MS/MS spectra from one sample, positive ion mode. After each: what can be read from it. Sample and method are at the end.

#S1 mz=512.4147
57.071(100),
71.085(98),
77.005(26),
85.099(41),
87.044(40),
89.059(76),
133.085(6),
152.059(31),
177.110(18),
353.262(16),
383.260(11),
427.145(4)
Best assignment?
Tentatively Dodecylheptaglycol, CCCCCCCCCCCCOCCOCCOCCOCCOCCOCCOCCO or a related isomer (C26H54O8, [M+NH4]+). Likely class: Organooxygen compounds. RT 5.6 min.
Candidates for C26H54O8 [M+NH4]+, with the chance of each: Dodecylheptaglycol, CCCCCCCCCCCCOCCOCCOCCOCCOCCOCCOCCO: 51%; not listed: 49%

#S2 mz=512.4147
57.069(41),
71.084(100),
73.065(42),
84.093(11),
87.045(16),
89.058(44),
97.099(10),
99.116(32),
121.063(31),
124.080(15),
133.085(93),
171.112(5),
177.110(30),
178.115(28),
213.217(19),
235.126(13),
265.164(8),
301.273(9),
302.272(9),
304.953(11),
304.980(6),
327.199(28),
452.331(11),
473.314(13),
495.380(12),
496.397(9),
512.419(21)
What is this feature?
C26H58NO8+; most likely C26H54O8 as [M+NH4]+. No structure assigned. RT 5.6 min.

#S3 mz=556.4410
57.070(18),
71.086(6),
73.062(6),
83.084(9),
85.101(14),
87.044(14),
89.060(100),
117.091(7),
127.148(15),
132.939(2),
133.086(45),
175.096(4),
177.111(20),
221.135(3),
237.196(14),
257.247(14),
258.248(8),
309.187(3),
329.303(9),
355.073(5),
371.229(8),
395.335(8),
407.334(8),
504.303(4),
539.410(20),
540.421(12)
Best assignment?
Tentatively Octaethylene glycol monododecyl ether, CCCCCCCCCCCCOCCOCCOCCOCCOCCOCCOCCOCCO or a related isomer (C28H58O9, [M+NH4]+). Likely class: Organooxygen compounds. RT 5.7 min.
Candidates for C28H58O9 [M+NH4]+, with the chance of each: Octaethylene glycol monododecyl ether, CCCCCCCCCCCCOCCOCCOCCOCCOCCOCCOCCOCCO: 62%; CC(C)CC(C)CC(CC(C)C)OCCOCCOCCOCCOCCOCCOCCOCCO: 3%; not listed: 35%

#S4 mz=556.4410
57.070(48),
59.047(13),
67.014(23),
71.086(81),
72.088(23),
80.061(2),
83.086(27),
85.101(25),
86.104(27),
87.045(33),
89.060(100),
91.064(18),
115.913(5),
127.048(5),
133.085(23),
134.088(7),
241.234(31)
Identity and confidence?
Tentatively Octaethylene glycol monododecyl ether, CCCCCCCCCCCCOCCOCCOCCOCCOCCOCCOCCOCCO or a related isomer (C28H58O9, [M+NH4]+). Likely class: Organooxygen compounds. RT 5.7 min.
Candidates for C28H58O9 [M+NH4]+, with the chance of each: Octaethylene glycol monododecyl ether, CCCCCCCCCCCCOCCOCCOCCOCCOCCOCCOCCOCCO: 70%; not listed: 30%

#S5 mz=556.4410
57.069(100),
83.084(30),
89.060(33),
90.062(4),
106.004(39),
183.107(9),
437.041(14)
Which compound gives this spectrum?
Best ion formula, uncertain: C28H62NO9+. RT 5.7 min.
Candidates for C28H58O9 [M+NH4]+, with the chance of each: Octaethylene glycol monododecyl ether, CCCCCCCCCCCCOCCOCCOCCOCCOCCOCCOCCOCCO: 38%; not listed: 62%

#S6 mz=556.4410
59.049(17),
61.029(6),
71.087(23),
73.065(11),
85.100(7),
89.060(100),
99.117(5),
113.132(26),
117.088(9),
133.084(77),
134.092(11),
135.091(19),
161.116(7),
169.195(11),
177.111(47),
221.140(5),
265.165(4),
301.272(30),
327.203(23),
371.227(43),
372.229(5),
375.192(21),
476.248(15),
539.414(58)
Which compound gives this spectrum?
Mass differences fit NH3 to 539.414. Tentatively Octaethylene glycol monododecyl ether, CCCCCCCCCCCCOCCOCCOCCOCCOCCOCCOCCOCCO or a related isomer (C28H58O9, [M+NH4]+). Likely class: Organooxygen compounds. RT 5.7 min.
Candidates for C28H58O9 [M+NH4]+, with the chance of each: Octaethylene glycol monododecyl ether, CCCCCCCCCCCCOCCOCCOCCOCCOCCOCCOCCOCCO: 61%; CC(C)CC(C)CC(CC(C)C)OCCOCCOCCOCCOCCOCCOCCOCCO: 3%; not listed: 36%

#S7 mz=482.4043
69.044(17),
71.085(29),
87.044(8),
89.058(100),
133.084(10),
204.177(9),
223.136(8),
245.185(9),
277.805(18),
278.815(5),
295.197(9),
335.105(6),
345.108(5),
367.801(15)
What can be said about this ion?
Composition C25H56NO7+; not identified further. This scan alone may not settle the call. RT 5.7 min.

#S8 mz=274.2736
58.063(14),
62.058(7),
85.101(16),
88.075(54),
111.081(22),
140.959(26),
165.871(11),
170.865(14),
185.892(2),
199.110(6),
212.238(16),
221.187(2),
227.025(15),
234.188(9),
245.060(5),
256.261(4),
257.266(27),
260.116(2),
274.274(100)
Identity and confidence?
Best ion formula, uncertain: C16H36NO2+. RT 5.6 min.

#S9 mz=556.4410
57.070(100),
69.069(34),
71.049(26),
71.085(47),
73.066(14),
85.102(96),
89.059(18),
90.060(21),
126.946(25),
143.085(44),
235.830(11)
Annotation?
Tentatively Octaethylene glycol monododecyl ether, CCCCCCCCCCCCOCCOCCOCCOCCOCCOCCOCCOCCO or a related isomer (C28H58O9, [M+NH4]+). Likely class: Organooxygen compounds. RT 5.7 min.
Candidates for C28H58O9 [M+NH4]+, with the chance of each: Octaethylene glycol monododecyl ether, CCCCCCCCCCCCOCCOCCOCCOCCOCCOCCOCCOCCO: 67%; CCCCCCCCCCOCCOCCOCCOCCOCCOCCOCCOCCOCC: 3%; not listed: 30%

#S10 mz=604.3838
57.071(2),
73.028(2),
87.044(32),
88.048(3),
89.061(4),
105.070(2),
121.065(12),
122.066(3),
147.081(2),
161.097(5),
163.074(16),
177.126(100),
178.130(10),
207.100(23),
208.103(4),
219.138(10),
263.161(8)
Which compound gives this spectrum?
Tentatively Cc1cc(CCC(=O)OCCOCCOCCOC(=O)CCc2cc(C)c(O)c(C(C)(C)C)c2)cc(C(C)(C)C)c1O (C34H50O8, [M+NH4]+). This scan alone may not settle the call. RT 5.7 min.
Candidates for C34H50O8 [M+NH4]+, with the chance of each: Cc1cc(CCC(=O)OCCOCCOCCOC(=O)CCc2cc(C)c(O)c(C(C)(C)C)c2)cc(C(C)(C)C)c1O: 56%; Cc1cc(O)c(C(C)(C)C)cc1CCC(=O)OCCOCCOCCOC(=O)CCc1cc(C(C)(C)C)c(O)cc1C: 4%; not listed: 40%

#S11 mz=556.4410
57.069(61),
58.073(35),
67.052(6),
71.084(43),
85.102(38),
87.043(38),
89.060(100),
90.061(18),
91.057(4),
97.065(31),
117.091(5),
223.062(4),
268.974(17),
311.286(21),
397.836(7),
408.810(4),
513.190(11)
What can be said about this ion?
Tentatively Octaethylene glycol monododecyl ether, CCCCCCCCCCCCOCCOCCOCCOCCOCCOCCOCCOCCO or a related isomer (C28H58O9, [M+NH4]+). Likely class: Organooxygen compounds. RT 5.7 min.
Candidates for C28H58O9 [M+NH4]+, with the chance of each: Octaethylene glycol monododecyl ether, CCCCCCCCCCCCOCCOCCOCCOCCOCCOCCOCCOCCO: 69%; not listed: 31%

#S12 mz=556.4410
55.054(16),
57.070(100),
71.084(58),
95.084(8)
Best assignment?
Tentatively Octaethylene glycol monododecyl ether, CCCCCCCCCCCCOCCOCCOCCOCCOCCOCCOCCOCCO or a related isomer (C28H58O9, [M+NH4]+). Likely class: Organooxygen compounds. This scan alone may not settle the call. RT 5.6 min.
Candidates for C28H58O9 [M+NH4]+, with the chance of each: Octaethylene glycol monododecyl ether, CCCCCCCCCCCCOCCOCCOCCOCCOCCOCCOCCOCCO: 60%; CC(C)CC(C)CC(CC(C)C)OCCOCCOCCOCCOCCOCCOCCOCCO: 3%; not listed: 37%

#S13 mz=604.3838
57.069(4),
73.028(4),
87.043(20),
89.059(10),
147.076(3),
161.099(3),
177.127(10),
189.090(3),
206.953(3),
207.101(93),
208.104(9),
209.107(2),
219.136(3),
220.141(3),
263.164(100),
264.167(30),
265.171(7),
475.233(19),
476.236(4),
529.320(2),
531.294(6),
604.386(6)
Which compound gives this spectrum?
[M+NH4]+ of C34H50O8, probably Cc1cc(CCC(=O)OCCOCCOCCOC(=O)CCc2cc(C)c(O)c(C(C)(C)C)c2)cc(C(C)(C)C)c1O. Likely class: Benzene and substituted derivatives. RT 5.7 min.
Candidates for C34H50O8 [M+NH4]+, with the chance of each: Cc1cc(CCC(=O)OCCOCCOCCOC(=O)CCc2cc(C)c(O)c(C(C)(C)C)c2)cc(C(C)(C)C)c1O: 73%; Cc1cc(O)c(C(C)(C)C)cc1CCC(=O)OCCOCCOCCOC(=O)CCc1cc(C(C)(C)C)c(O)cc1C: 5%; not listed: 22%

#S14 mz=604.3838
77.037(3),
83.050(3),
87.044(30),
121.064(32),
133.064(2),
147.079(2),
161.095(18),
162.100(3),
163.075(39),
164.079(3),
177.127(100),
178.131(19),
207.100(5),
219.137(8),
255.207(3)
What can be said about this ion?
[M+NH4]+ of C34H50O8, probably Cc1cc(CCC(=O)OCCOCCOCCOC(=O)CCc2cc(C)c(O)c(C(C)(C)C)c2)cc(C(C)(C)C)c1O. Likely class: Benzene and substituted derivatives. RT 5.7 min.
Candidates for C34H50O8 [M+NH4]+, with the chance of each: Cc1cc(CCC(=O)OCCOCCOCCOC(=O)CCc2cc(C)c(O)c(C(C)(C)C)c2)cc(C(C)(C)C)c1O: 72%; Cc1cc(CCC(=O)OCCOCCOCCOC(=O)CCc2cc(C)c(O)c(C(C)(C)C)c2)cc(CC(C)C)c1O: 3%; not listed: 25%

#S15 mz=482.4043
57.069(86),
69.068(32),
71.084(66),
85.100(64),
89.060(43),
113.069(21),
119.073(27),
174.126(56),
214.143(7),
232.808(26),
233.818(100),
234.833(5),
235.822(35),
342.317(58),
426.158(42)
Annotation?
Composition C25H56NO7+; not identified further. This scan alone may not settle the call. RT 5.7 min.

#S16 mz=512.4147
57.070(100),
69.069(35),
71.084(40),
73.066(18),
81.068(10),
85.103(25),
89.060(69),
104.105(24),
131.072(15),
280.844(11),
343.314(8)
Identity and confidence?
C26H58NO8+; most likely C26H54O8 as [M+NH4]+. No structure assigned. This scan alone may not settle the call. RT 5.6 min.
Candidates for C26H54O8 [M+NH4]+, with the chance of each: Dodecylheptaglycol, CCCCCCCCCCCCOCCOCCOCCOCCOCCOCCOCCO: 35%; not listed: 65%

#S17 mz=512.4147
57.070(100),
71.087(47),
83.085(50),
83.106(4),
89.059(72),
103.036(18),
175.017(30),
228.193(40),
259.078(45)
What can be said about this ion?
C26H58NO8+; most likely C26H54O8 as [M+NH4]+. No structure assigned. This scan alone may not settle the call. RT 5.6 min.
Candidates for C26H54O8 [M+NH4]+, with the chance of each: Dodecylheptaglycol, CCCCCCCCCCCCOCCOCCOCCOCCOCCOCCOCCO: 31%; CCCCCCOCCOCCOCCOCCOCCOCCOCCOCCCCCC: 9%; not listed: 60%

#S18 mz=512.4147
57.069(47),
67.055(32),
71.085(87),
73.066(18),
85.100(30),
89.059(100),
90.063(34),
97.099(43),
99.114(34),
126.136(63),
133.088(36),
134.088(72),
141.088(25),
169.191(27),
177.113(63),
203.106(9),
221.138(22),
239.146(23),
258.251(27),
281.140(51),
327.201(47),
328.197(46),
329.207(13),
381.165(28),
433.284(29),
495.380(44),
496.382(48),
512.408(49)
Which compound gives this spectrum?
Best ion formula, uncertain: C26H58NO8+. Likely class: Organooxygen compounds. RT 5.6 min.

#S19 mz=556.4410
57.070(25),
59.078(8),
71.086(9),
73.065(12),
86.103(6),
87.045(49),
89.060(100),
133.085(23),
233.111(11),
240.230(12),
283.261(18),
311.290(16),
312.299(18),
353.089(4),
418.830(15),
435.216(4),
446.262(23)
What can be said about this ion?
Likely Octaethylene glycol monododecyl ether, CCCCCCCCCCCCOCCOCCOCCOCCOCCOCCOCCOCCO or a close isomer (C28H58O9, [M+NH4]+). Likely class: Organooxygen compounds. RT 5.6 min.
Candidates for C28H58O9 [M+NH4]+, with the chance of each: Octaethylene glycol monododecyl ether, CCCCCCCCCCCCOCCOCCOCCOCCOCCOCCOCCOCCO: 74%; not listed: 26%

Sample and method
Organism or sample type: Tunicata
MS platform: 6545 Q-TOF LC/MS
Preparation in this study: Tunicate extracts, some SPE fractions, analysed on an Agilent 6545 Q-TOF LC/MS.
Method: Agilent 6545 Q-TOF LC/MS
Material: tunicate
Project: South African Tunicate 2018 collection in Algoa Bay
